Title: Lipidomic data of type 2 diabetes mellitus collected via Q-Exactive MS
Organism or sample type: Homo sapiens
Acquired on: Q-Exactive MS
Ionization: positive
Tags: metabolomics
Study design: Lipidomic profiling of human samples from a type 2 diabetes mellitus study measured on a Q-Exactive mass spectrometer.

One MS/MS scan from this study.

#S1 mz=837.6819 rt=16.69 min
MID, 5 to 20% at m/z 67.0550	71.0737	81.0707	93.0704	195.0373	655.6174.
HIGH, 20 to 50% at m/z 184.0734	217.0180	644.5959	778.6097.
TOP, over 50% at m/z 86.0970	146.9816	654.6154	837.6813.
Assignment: Ion formula probably C47H95N2NaO6P+. Estimated probability 0.59.
Annotated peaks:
- 67.0550 = C5H7+
- 81.0707 = C6H9+
- 86.0970 = C5H12N+
- 93.0704 = C7H9+
- 644.5959 = C40H79NNaO3+
- 778.6097 = C44H86NNaO6P+ (C3H9N lost)
- 837.6813 = C47H95N2NaO6P+ (precursor)
